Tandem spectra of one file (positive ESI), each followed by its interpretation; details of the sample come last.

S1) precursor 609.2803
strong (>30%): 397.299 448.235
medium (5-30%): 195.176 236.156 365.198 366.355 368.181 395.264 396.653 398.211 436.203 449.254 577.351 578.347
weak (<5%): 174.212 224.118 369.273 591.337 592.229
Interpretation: [M+H]+ of C33H40N2O9; probably Reserpine, COC(=O)C1C2CC3c4[nH]c5cc(OC)ccc5c4CCN3CC2CC(OC(=O)c2cc(OC)c(OC)c(OC)c2)C1OC or a near isomer. This scan alone may not settle the call. Observed at 127 s. Energy setting: 35.
Candidates for C33H40N2O9 [M+H]+, with the chance of each: Reserpine, COC(=O)C1C2CC3c4[nH]c5cc(OC)ccc5c4CCN3CC2CC(OC(=O)c2cc(OC)c(OC)c(OC)c2)C1OC: 0.40; Methoserpidine, COC(=O)C1C2CC3c4[nH]c5ccc(OC)cc5c4CCN3CC2CC(OC(=O)c2cc(OC)c(OC)c(OC)c2)C1OC: 0.13; other: 0.47
Assigned peaks: 195.176: C13H23O+; 398.211: C27H28NO2+; 448.235: C24H34NO7+; 449.254: C25H37O7+

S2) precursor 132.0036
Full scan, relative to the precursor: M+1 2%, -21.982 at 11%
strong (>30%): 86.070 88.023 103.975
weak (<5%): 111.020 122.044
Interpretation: Likely inorganic or metal-containing ion. This scan alone may not settle the call. Observed at 127 s. Energy setting: 35.

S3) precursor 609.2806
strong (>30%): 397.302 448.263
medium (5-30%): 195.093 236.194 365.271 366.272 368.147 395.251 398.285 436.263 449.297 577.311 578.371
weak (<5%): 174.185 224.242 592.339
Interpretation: Best ion formula, uncertain: C33H41N2O9+. This scan alone may not settle the call. Observed at 129 s. Energy setting: 35.
Assigned peaks: 195.093: C13H11N2+; 368.147: C21H22NO5+; 398.285: C29H36N+; 436.263: C31H34NO+; 448.263: C32H34NO+

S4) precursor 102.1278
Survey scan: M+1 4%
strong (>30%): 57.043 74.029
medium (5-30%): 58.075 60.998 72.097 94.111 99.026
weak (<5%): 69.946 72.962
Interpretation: Best ion formula, uncertain: C6H16N+. Much of the strong signal is not assigned to this ion. Observed at 129 s. Energy setting: 35.

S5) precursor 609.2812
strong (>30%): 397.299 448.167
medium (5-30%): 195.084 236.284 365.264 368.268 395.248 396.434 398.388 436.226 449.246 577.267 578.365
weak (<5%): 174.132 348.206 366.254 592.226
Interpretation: Composition C33H41N2O9+; not identified further. This scan alone may not settle the call. Observed at 130 s. Energy setting: 35.

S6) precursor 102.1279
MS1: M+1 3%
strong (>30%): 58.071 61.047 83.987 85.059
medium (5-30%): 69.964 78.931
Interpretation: Best ion formula, uncertain: C6H16N+. Much of the strong signal is not assigned to this ion. Observed at 131 s. Energy setting: 35.

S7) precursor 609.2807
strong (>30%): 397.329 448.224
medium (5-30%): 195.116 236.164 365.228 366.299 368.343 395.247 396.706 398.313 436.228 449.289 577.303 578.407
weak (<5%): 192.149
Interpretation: [M+H]+ of C33H40N2O9; best candidate, uncertain: Reserpine, COC(=O)C1C2CC3c4[nH]c5cc(OC)ccc5c4CCN3CC2CC(OC(=O)c2cc(OC)c(OC)c(OC)c2)C1OC. This scan alone may not settle the call. Observed at 132 s. Energy setting: 35.
Candidates for C33H40N2O9 [M+H]+, with the chance of each: Reserpine, COC(=O)C1C2CC3c4[nH]c5cc(OC)ccc5c4CCN3CC2CC(OC(=O)c2cc(OC)c(OC)c(OC)c2)C1OC: 0.52; Methoserpidine, COC(=O)C1C2CC3c4[nH]c5ccc(OC)cc5c4CCN3CC2CC(OC(=O)c2cc(OC)c(OC)c(OC)c2)C1OC: 0.13; other: 0.35
Assigned peaks: 195.116: C15H15+; 236.164: C14H22NO2+; 436.228: C30H30NO2+

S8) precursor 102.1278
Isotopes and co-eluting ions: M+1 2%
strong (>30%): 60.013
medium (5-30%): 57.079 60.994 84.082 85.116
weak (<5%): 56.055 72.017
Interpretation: Best ion formula, uncertain: C6H16N+. Much of the strong signal is not assigned to this ion. Observed at 133 s. Energy setting: 35.

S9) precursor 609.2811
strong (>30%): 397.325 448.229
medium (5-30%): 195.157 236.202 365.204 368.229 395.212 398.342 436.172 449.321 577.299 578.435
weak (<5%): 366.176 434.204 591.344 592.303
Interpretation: Best ion formula, uncertain: C33H41N2O9+. This scan alone may not settle the call. Much of the strong signal is not assigned to this ion. Observed at 134 s. Energy setting: 35.

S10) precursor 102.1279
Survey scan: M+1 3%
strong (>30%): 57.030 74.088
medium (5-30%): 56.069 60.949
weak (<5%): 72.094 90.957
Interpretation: Best ion formula, uncertain: C6H16N+. Much of the strong signal is not assigned to this ion. Observed at 134 s. Energy setting: 35.

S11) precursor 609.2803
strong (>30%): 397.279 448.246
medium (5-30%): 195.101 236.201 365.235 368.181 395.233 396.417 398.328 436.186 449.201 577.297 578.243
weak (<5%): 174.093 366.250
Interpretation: [M+H]+ of C33H40N2O9; probably Reserpine, COC(=O)C1C2CC3c4[nH]c5cc(OC)ccc5c4CCN3CC2CC(OC(=O)c2cc(OC)c(OC)c(OC)c2)C1OC or a near isomer. This scan alone may not settle the call. Observed at 136 s. Energy setting: 35.
Candidates for C33H40N2O9 [M+H]+, with the chance of each: Reserpine, COC(=O)C1C2CC3c4[nH]c5cc(OC)ccc5c4CCN3CC2CC(OC(=O)c2cc(OC)c(OC)c(OC)c2)C1OC: 0.40; Methoserpidine, COC(=O)C1C2CC3c4[nH]c5ccc(OC)cc5c4CCN3CC2CC(OC(=O)c2cc(OC)c(OC)c(OC)c2)C1OC: 0.14; other: 0.46
Assigned peaks: 195.101: C11H15O3+; 236.201: C15H26NO+; 448.246: C28H34NO4+; 578.243: C32H36NO9+ (loss of CH5N)

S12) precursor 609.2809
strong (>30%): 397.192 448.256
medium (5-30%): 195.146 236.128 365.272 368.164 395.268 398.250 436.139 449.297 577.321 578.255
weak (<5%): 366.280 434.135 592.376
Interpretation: [M+H]+ of C33H40N2O9; best candidate, uncertain: Reserpine, COC(=O)C1C2CC3c4[nH]c5cc(OC)ccc5c4CCN3CC2CC(OC(=O)c2cc(OC)c(OC)c(OC)c2)C1OC. This scan alone may not settle the call. Observed at 137 s. Energy setting: 35.
Candidates for C33H40N2O9 [M+H]+, with the chance of each: Reserpine, COC(=O)C1C2CC3c4[nH]c5cc(OC)ccc5c4CCN3CC2CC(OC(=O)c2cc(OC)c(OC)c(OC)c2)C1OC: 0.51; Methoserpidine, COC(=O)C1C2CC3c4[nH]c5ccc(OC)cc5c4CCN3CC2CC(OC(=O)c2cc(OC)c(OC)c(OC)c2)C1OC: 0.14; other: 0.35
Assigned peaks: 236.128: C13H18NO3+; 366.280: C25H36NO+; 368.164: C25H22NO2+; 395.268: C25H35N2O2+; 436.139: C24H22NO7+

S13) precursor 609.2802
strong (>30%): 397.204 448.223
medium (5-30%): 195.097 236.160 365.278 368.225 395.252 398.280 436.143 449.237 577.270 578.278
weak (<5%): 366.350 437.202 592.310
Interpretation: [M+H]+ of C33H40N2O9; best candidate, uncertain: Reserpine, COC(=O)C1C2CC3c4[nH]c5cc(OC)ccc5c4CCN3CC2CC(OC(=O)c2cc(OC)c(OC)c(OC)c2)C1OC. Observed at 139 s. Energy setting: 35.
Candidates for C33H40N2O9 [M+H]+, with the chance of each: Reserpine, COC(=O)C1C2CC3c4[nH]c5cc(OC)ccc5c4CCN3CC2CC(OC(=O)c2cc(OC)c(OC)c(OC)c2)C1OC: 0.56; other: 0.44
Assigned peaks: 195.097: C6H15N2O5+; 436.143: C24H22NO7+

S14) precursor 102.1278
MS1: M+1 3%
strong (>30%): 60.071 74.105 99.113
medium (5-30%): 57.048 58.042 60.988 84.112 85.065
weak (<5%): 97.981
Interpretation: Best ion formula, uncertain: C6H16N+. Much of the strong signal is not assigned to this ion. Observed at 140 s. Energy setting: 35.

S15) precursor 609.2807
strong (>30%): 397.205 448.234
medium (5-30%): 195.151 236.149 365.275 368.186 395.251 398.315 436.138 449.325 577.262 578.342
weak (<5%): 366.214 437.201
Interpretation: [M+H]+ of C33H40N2O9; best candidate, uncertain: Reserpine, COC(=O)C1C2CC3c4[nH]c5cc(OC)ccc5c4CCN3CC2CC(OC(=O)c2cc(OC)c(OC)c(OC)c2)C1OC. Observed at 141 s. Energy setting: 35.
Candidates for C33H40N2O9 [M+H]+, with the chance of each: Reserpine, COC(=O)C1C2CC3c4[nH]c5cc(OC)ccc5c4CCN3CC2CC(OC(=O)c2cc(OC)c(OC)c(OC)c2)C1OC: 0.56; Methoserpidine, COC(=O)C1C2CC3c4[nH]c5ccc(OC)cc5c4CCN3CC2CC(OC(=O)c2cc(OC)c(OC)c(OC)c2)C1OC: 0.06; other: 0.38
Assigned peaks: 195.151: C11H19N2O+; 236.149: C10H22NO5+; 366.214: C16H32NO8+; 368.186: C22H26NO4+; 436.138: C24H22NO7+; 448.234: C24H34NO7+

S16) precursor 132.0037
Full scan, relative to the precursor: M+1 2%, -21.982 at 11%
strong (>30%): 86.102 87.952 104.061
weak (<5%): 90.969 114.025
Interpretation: Likely inorganic or metal-containing ion. This scan alone may not settle the call. Observed at 141 s. Energy setting: 35.

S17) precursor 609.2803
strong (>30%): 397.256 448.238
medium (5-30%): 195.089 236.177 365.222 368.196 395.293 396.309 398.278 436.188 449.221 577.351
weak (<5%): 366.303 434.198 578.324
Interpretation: Best ion formula, uncertain: C33H41N2O9+. This scan alone may not settle the call. Observed at 143 s. Energy setting: 35.
Assigned peaks: 365.222: C23H29N2O2+

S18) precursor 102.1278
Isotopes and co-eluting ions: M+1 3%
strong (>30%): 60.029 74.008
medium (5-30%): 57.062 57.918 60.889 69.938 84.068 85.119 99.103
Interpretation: Best ion formula, uncertain: C6H16N+. Much of the strong signal is not assigned to this ion. Observed at 143 s. Energy setting: 35.

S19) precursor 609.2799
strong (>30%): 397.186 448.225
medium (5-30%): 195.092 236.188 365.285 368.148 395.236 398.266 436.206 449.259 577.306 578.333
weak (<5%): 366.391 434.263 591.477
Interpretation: [M+H]+ of C33H40N2O9; best candidate, uncertain: Reserpine, COC(=O)C1C2CC3c4[nH]c5cc(OC)ccc5c4CCN3CC2CC(OC(=O)c2cc(OC)c(OC)c(OC)c2)C1OC. This scan alone may not settle the call. Observed at 145 s. Energy setting: 35.
Candidates for C33H40N2O9 [M+H]+, with the chance of each: Reserpine, COC(=O)C1C2CC3c4[nH]c5cc(OC)ccc5c4CCN3CC2CC(OC(=O)c2cc(OC)c(OC)c(OC)c2)C1OC: 0.56; Methoserpidine, COC(=O)C1C2CC3c4[nH]c5ccc(OC)cc5c4CCN3CC2CC(OC(=O)c2cc(OC)c(OC)c(OC)c2)C1OC: 0.14; COc1ccc2c3c([nH]c2c1)C1CC2C(CC(OC(=O)c4cc(OC)c(OC)c(OC)c4)C(OC)C2OC(C)=O)CN1CC3: 0.03; other: 0.27
Assigned peaks: 195.092: C13H11N2+; 365.285: C26H37O+; 368.148: C21H22NO5+; 397.186: C20H29O8+; 449.259: C31H33N2O+

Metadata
Study organism: Cucurbita maxima
Acquired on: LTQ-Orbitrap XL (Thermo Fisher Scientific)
Sample metadata: isolate: KDRI2022_SE67_CM0001; treatment: raw; tissue: fruit; organism: Cucurbita maxima
Project: LC-MS analysis of boiled squash
